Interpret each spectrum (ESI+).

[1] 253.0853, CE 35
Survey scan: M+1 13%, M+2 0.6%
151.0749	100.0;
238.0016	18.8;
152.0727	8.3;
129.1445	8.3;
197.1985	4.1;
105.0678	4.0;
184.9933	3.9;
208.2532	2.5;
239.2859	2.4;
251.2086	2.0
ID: Candidate ion formulas, none certain: C16H13O3+ 0.30. RT = 73.4 min

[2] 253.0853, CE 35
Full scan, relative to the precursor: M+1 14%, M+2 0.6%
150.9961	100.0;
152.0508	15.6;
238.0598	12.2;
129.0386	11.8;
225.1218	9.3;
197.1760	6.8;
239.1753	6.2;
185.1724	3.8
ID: Candidate ion formulas, none certain: C8H17N2O5S+ 0.10. RT = 73.4 min

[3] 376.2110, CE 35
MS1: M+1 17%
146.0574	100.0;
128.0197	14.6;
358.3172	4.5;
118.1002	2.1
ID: Unknown. RT = 73.4 min

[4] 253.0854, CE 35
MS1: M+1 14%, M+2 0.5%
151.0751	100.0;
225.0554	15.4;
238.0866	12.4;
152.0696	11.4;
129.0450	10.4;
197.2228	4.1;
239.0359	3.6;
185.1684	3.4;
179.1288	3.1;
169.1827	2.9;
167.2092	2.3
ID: Candidate ion formulas, none certain: C16H13O3+ 0.38. Precursor loses C2H4 to 225.0554. Small ions: 129.0450 C8H5N2+. RT = 73.5 min

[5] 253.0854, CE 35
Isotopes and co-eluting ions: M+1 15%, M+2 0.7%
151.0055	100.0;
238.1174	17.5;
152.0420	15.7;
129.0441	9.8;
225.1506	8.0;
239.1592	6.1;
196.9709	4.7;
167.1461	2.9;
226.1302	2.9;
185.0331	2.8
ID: Candidate ion formulas, none certain: C8H17N2O5S+ 0.15. Small ions: 129.0441 C8H5N2+. RT = 73.6 min

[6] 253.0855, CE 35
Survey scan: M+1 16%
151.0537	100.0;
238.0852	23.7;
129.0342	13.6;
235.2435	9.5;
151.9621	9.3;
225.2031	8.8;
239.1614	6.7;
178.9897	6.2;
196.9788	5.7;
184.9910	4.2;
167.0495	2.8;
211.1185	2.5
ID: Candidate ion formulas, none certain: C16H13O3+ 0.43. RT = 73.7 min

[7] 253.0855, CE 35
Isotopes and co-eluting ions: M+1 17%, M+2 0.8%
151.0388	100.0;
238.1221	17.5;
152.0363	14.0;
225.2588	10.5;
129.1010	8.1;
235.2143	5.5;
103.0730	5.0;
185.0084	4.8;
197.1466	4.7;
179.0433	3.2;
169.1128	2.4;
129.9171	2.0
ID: Candidate ion formulas, none certain: C16H13O3+ 0.44. RT = 73.8 min

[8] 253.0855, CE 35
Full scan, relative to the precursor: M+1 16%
151.0388	100.0 [C8H7O3+];
129.0107	14.5;
238.0942	13.5;
225.1027	12.7;
152.0677	9.1;
235.2050	4.5;
197.1640	4.1;
217.0326	4.0;
167.0544	3.7;
176.9450	2.7;
179.1109	2.5
ID: Ion formula probably C16H13O3+. Confidence 0.51. RT = 74.1 min

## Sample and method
Listed for the study as a whole: Petroselinum crispum, blank sample
Mass spectrometer: LTQ-FT (Thermo Fisher Scientific)
Sample metadata: tissue: root; cultivar: Paramount; treatment: cultivation shelf grown, 34S labeled; organism: Petroselinum crispum
Project: LC-MS analysis of parsley
